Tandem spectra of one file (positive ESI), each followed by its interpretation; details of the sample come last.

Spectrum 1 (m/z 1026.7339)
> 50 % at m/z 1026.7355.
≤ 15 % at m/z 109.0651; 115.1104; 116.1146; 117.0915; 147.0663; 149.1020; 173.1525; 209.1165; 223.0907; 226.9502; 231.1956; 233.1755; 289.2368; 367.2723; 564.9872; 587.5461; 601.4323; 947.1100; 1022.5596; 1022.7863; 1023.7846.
Low-mass fragments fit 117.0915 C6H13O2+, 109.0651 C7H9O+. It comes off at 8.0 min.

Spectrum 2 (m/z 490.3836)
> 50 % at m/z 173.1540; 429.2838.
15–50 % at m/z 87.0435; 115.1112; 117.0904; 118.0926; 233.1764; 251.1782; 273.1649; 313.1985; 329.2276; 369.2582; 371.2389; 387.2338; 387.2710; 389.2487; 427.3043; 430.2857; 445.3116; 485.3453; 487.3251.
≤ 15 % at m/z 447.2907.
Low-mass fragments fit 87.0435 C4H7O2+. It comes off at 7.8 min.

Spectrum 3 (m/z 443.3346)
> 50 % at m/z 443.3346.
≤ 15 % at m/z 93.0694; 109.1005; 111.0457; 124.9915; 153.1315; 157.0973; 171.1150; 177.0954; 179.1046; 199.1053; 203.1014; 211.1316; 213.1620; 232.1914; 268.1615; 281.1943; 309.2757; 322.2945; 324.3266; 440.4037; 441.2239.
Low-mass fragments fit 109.1005 C8H13+, 93.0694 C7H9+. It comes off at 6.5 min.

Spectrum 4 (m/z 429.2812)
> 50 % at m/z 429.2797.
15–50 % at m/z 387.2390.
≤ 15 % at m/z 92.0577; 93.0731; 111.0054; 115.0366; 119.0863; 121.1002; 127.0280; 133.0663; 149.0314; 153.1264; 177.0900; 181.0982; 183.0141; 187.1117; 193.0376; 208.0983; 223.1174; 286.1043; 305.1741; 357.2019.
Low-mass fragments fit 119.0863 C9H11+. It comes off at 4.9 min.

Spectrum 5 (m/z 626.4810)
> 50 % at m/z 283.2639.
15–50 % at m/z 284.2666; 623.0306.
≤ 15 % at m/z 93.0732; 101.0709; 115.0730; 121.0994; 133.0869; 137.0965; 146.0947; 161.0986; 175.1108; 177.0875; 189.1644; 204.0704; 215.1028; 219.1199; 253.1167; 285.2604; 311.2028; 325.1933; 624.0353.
[M+NH4]+ of C32H64O10; a weak lead is CCCCCCCCCCCCCCCC(=O)OCCOCCOCCOCCOCCOCCOCCOCCO or something close to it. A better scan would help confirm this. It comes off at 7.5 min.
Fragment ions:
  133.0869 C6H13O3+
  137.0965 C9H13O+
  175.1108 C12H15O+
  189.1644 C14H21+
  283.2639 C18H35O2+
Possible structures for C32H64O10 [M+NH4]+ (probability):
  CCCCCCCCCCCCCCCC(=O)OCCOCCOCCOCCOCCOCCOCCOCCO (65%)
  something else (35%)

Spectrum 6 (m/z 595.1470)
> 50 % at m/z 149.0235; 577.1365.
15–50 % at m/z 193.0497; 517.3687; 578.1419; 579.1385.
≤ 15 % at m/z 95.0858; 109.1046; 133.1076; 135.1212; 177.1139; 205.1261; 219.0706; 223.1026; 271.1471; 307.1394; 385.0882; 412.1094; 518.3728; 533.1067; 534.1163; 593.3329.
Precursor loses H2O to 577.1365. Low-mass fragments fit 95.0858 C7H11+. Candidate ion formulas, none certain: C31H23N4O9+ (score 0.12, explains 70%). It comes off at 6.0 min.

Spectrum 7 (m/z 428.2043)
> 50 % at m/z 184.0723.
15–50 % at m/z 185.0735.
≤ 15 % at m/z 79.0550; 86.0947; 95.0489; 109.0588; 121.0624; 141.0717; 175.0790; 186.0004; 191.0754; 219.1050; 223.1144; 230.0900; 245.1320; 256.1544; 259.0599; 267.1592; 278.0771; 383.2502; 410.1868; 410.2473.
Tentatively the lipid LPC 9:1;O2 (C17H34NO9P, [M+H]+). It comes off at 2.6 min.
Fragment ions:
  79.0550 C6H7+
  95.0489 C6H7O+
  184.0723 C5H15NO4P+
  256.1544 C13H22NO4+
  267.1592 C15H23O4+

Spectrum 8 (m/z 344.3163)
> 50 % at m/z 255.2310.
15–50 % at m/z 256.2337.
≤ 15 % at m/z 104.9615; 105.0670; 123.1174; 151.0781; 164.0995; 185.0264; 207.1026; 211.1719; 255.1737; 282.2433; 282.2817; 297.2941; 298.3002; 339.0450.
The ion is C20H42NO3+. A better scan would help confirm this. It comes off at 5.9 min.
Fragment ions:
  123.1174 C9H15+
  255.2310 C16H31O2+ (loss of C4H11NO)
  282.2433 C17H32NO2+ (loss of C3H10O)

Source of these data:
Organism or sample type: Homo sapiens
Acquired on: maXis
Preparation in this study: Skin sampled with 50% ethanol-soaked cotton swabs, extracted with 100% methanol, internal standards sulfamethizole and sulfachloropyridazine; reverse-phase C18 LC-MS, ESI positive, maXis Impact HD.
Extract: methanol 100%
Treatment: immunosuppressant therapy after organ transplant
Method: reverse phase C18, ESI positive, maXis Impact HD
Side: Right
Clinical group: transplant recipients, chronic illness
Material: hand skin swab
Time: lab visit
Title: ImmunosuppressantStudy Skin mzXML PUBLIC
